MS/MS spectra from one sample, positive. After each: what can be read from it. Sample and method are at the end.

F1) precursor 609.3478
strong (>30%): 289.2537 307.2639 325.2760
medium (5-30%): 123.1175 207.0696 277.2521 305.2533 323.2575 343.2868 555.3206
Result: Fragments with one fitting formula: 123.1175 C9H15+. It comes off at 3.6 min.

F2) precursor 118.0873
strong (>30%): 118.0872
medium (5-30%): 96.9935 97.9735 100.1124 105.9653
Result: Ion formula C5H12NO2+; adduct and structure open. A better scan would help confirm this. It comes off at 3.2 min.

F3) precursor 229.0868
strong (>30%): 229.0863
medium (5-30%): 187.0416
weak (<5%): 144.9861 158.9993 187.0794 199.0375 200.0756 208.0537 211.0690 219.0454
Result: Ion formula C14H13O3+; adduct and structure open. A better scan would help confirm this. It comes off at 3.1 min.

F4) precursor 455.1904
strong (>30%): 369.1531 455.1899
medium (5-30%): 370.1570
weak (<5%): 165.1275 [C11H17O+] 191.1427 [C13H19O+] 207.1416 209.1526 309.1348 [C16H21O6+] 351.1493
Result: Ion formula probably C20H32NaO10+. It comes off at 3.1 min.

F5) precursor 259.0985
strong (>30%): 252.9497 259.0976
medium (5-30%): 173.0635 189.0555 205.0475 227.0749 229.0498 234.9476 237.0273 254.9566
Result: Ion formula C15H15O4+; adduct and structure open. A better scan would help confirm this. It comes off at 3.0 min.

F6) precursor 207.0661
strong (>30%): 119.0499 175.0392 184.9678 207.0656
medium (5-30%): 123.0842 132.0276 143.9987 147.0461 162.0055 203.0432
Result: Ion formula C11H11O4+; adduct and structure open. It comes off at 2.9 min.

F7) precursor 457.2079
strong (>30%): 191.1443 [C13H19O+]
medium (5-30%): 147.1202 177.0534 [C10H9O3+] 192.1474
weak (<5%): 159.0317 173.1348 457.2080 [C22H33O10+ (precursor)]
Result: Ion formula C22H33O10+; adduct and structure open. A better scan would help confirm this. It comes off at 3.3 min.

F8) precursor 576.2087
strong (>30%): 177.0556 [C10H9O3+] 328.1566 [C19H22NO4+] 576.2037 [C28H34NO12+ (precursor)]
medium (5-30%): 117.0361 121.0712 145.0304 178.0625 329.1545 [C23H21O2+] 573.2033 573.2859
Result: Ion C28H34NO12+, likely [M+H]+ of C28H33NO12; structure open. A better scan would help confirm this. It comes off at 3.0 min.

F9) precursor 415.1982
strong (>30%): 121.1023 [C9H13+] 149.0973 [C10H13O+] 311.1528
medium (5-30%): 93.0691 [C7H9+] 119.0855 [C9H11+] 167.1068 [C10H15O2+] 175.1142 283.1556 [C15H23O5+] 312.1612 317.1323
Result: Ion formula C20H31O9+; adduct and structure open. A better scan would help confirm this. It comes off at 3.1 min.

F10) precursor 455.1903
strong (>30%): 369.1554 [C18H25O8+ loss of C2H7NaO2] 455.1899 [C20H32NaO10+ (precursor)]
medium (5-30%): 209.1535 [C13H21O2+] 351.1465 370.1593
weak (<5%): 149.0986 369.0975 392.1565 434.6842
Result: Ion formula probably C20H32NaO10+. A better scan would help confirm this. It comes off at 3.1 min.

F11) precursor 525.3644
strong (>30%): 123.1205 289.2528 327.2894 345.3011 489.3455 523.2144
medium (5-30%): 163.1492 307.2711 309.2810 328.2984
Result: Ion formula probably C26H53O10+. A better scan would help confirm this. It comes off at 3.3 min.

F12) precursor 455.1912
strong (>30%): 369.1538 455.1909 [C20H32NaO10+ (precursor)]
medium (5-30%): 133.1011 [C10H13+] 191.1448 209.1575
weak (<5%): 117.0731 137.0979 207.1367 322.1385 351.1455 [C18H23O7+]
Result: Ion C20H32NaO10+, likely [M+Na]+ of C20H32O10; structure open. A better scan would help confirm this. It comes off at 3.1 min.

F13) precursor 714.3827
strong (>30%): 169.1324 [C9H17N2O+] 197.1301 714.3839 [C35H52N7O9+ (precursor)]
medium (5-30%): 198.1370 256.1297 490.2682 518.2644 615.3099 [C30H43N6O8+ loss of C5H9NO] 696.3600 697.3904
Result: Ion C35H52N7O9+, likely [M+H]+ of C35H51N7O9; structure open. Class: Carboxylic acids and derivatives. A better scan would help confirm this. It comes off at 3.6 min.
Candidates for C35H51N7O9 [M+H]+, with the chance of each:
0.19 CC(C)C1NC(=O)C2CCCN2C(=O)C(C(C)C)NC(=O)C2CCCN2C(=O)C(C(C)O)NC(=O)CNC(=O)C(Cc2ccc(O)cc2)NC1=O (in silico)
0.81 not listed

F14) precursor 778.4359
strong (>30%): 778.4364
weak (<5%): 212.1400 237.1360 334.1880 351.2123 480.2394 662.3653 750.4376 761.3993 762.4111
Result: Losses from the precursor: CO to 750.4376. It comes off at 3.0 min.

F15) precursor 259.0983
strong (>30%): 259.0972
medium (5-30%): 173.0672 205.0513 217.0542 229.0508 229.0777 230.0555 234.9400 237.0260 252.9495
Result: Ion formula C15H15O4+; adduct and structure open. A better scan would help confirm this. It comes off at 3.0 min.

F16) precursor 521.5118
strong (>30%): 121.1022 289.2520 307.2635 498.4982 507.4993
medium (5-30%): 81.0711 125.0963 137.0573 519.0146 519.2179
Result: Fragments with one fitting formula: 121.1022 C9H13+, 81.0711 C6H9+. It comes off at 3.4 min.

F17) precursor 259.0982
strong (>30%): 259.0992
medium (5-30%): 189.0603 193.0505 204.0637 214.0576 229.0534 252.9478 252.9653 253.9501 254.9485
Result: Unassigned. It comes off at 3.6 min.

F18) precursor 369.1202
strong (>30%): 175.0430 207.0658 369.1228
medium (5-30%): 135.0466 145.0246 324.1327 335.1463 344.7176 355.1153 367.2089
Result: Ion formula C17H21O9+; adduct and structure open. A better scan would help confirm this. It comes off at 3.3 min.

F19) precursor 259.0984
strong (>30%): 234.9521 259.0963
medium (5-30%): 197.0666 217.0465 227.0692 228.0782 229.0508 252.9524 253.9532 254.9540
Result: Ion formula C15H15O4+; adduct and structure open. A better scan would help confirm this. It comes off at 3.0 min.

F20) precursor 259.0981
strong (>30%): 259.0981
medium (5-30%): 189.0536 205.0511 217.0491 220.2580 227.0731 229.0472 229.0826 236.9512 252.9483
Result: Ion formula C15H15O4+; adduct and structure open. A better scan would help confirm this. It comes off at 3.6 min.

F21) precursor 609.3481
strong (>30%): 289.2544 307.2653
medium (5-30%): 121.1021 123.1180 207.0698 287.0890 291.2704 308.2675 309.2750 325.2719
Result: Fragments with one fitting formula: 123.1180 C9H15+, 121.1021 C9H13+. It comes off at 3.5 min.

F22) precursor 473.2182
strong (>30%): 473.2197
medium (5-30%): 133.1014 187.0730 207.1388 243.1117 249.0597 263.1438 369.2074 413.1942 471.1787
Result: Ion formula C26H33O8+; adduct and structure open. A better scan would help confirm this. It comes off at 3.0 min.

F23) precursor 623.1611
strong (>30%): 207.0669 317.0667 [C16H13O7+]
medium (5-30%): 127.0400 [C6H7O3+] 175.0403 [C10H7O3+] 208.0689 318.0728 369.1212 623.1604 [C28H31O16+ (precursor)]
weak (<5%): 145.0497 [C6H9O4+] 147.0457
Result: [M+H]+ of C28H30O16; a weak lead is COc1cc(-c2oc3cc(O)cc(O)c3c(=O)c2OC2OC(COC(=O)CC(C)(O)CC(=O)O)C(O)C(O)C2O)ccc1O or something close to it. It comes off at 3.0 min.
Candidates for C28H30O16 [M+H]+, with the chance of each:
0.23 COc1cc(-c2oc3cc(O)cc(O)c3c(=O)c2OC2OC(COC(=O)CC(C)(O)CC(=O)O)C(O)C(O)C2O)ccc1O
0.77 not listed

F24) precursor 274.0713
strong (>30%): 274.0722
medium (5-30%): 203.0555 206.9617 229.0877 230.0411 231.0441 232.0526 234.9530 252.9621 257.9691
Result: Ion formula probably C14H12NO5+. A better scan would help confirm this. It comes off at 3.6 min.

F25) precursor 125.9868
strong (>30%): 84.9593 [CH3Cl2+ loss of C2H3N] 102.9699
medium (5-30%): 112.9570 113.0380 120.9523
Result: Ion formula probably C3H6Cl2N+. A better scan would help confirm this. It comes off at 3.2 min.

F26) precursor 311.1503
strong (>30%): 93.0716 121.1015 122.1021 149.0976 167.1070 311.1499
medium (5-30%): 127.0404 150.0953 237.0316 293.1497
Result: Ion formula C16H23O6+; adduct and structure open. A better scan would help confirm this. It comes off at 3.1 min.

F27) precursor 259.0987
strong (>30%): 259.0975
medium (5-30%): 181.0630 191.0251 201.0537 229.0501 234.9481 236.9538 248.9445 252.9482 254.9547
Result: Ion formula C15H15O4+; adduct and structure open. A better scan would help confirm this. It comes off at 3.5 min.

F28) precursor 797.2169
strong (>30%): 347.0795 [C10H19O13+]
medium (5-30%): 127.0363 163.0576 205.0690 [C8H13O6+] 289.0884 332.0550 348.0809 433.1212 441.1207 557.2281
Result: Ion formula probably C35H41O21+. A better scan would help confirm this. It comes off at 3.4 min.

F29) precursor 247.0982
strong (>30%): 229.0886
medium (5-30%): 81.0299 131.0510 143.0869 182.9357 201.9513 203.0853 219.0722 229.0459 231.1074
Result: Ion formula C14H15O4+; adduct and structure open. A better scan would help confirm this. It comes off at 3.2 min.

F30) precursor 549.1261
strong (>30%): 301.0725 [C16H13O6+] 547.3468 549.1250 [C25H25O14+ (precursor)]
medium (5-30%): 258.0567 286.0482 302.0760 546.3300 547.2675
weak (<5%): 207.0685 526.9918
Result: [M+H]+ of C25H24O14; a weak lead is Chrysoeriol 7-O-(6''-malonyl-glucoside), COc1cc(-c2cc(=O)c3c(O)cc(OC4OC(COC(=O)CC(=O)O)C(O)C(O)C4O)cc3o2)ccc1O or something close to it. A better scan would help confirm this. It comes off at 3.3 min.
Candidates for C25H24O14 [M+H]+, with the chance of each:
0.15 COc1c(OC2OC(COC(=O)CC(=O)O)C(O)C(O)C2O)cc2occ(-c3ccc(O)cc3)c(=O)c2c1O
0.15 COc1c(OC2OC(COC(=O)CC(=O)O)C(O)C(O)C2O)cc2oc(-c3ccc(O)cc3)cc(=O)c2c1O
0.09 Chrysoeriol 7-O-(6''-malonyl-glucoside), COc1cc(-c2cc(=O)c3c(O)cc(OC4OC(COC(=O)CC(=O)O)C(O)C(O)C4O)cc3o2)ccc1O
0.03 Luteolin 4'-methyl ether 7-(6''-malonylglucoside), COc1ccc(-c2cc(=O)c3c(O)cc(OC4OC(COC(=O)CC(=O)O)C(O)C(O)C4O)cc3o2)cc1O
0.58 not listed

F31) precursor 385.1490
strong (>30%): 299.1092 [C18H19O2S+ loss of C4H6O2] 385.1486 [C22H25O4S+ (precursor)]
medium (5-30%): 127.0031 [C5H3O4+] 137.0561 207.0771 270.1680 331.0364 347.1084 360.1848 371.4198
Result: [M+H]+ of C22H24O4S; a weak lead is Elafibranor, CSc1ccc(C(=O)C=Cc2cc(C)c(OC(C)(C)C(=O)O)c(C)c2)cc1 or something close to it. A better scan would help confirm this. It comes off at 3.3 min.
Candidates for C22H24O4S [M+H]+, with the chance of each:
0.34 Elafibranor, CSc1ccc(C(=O)C=Cc2cc(C)c(OC(C)(C)C(=O)O)c(C)c2)cc1
0.66 not listed

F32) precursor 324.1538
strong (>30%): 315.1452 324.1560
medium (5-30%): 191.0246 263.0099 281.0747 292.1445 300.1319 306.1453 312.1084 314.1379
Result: Unassigned. It comes off at 3.5 min.

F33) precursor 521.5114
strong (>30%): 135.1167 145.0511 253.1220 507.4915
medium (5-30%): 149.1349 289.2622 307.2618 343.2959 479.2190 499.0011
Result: Fragments with one fitting formula: 135.1167 C10H15+. It comes off at 3.4 min.

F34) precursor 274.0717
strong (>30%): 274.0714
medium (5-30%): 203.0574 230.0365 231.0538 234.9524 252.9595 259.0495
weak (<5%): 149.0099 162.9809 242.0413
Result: Ion formula C14H12NO5+; adduct and structure open. A better scan would help confirm this. It comes off at 3.5 min.

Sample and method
Organism: Citrus sinensis
Mass spectrometer: maXis 4G
Preparation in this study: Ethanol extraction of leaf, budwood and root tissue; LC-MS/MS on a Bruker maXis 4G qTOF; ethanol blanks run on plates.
This injection: setting: orchard grove; strain: Hamlin scion; extract: ethanol; disease rating: 1; health: Survivor; genotype: rootstock Swingle; material: Leaf
Data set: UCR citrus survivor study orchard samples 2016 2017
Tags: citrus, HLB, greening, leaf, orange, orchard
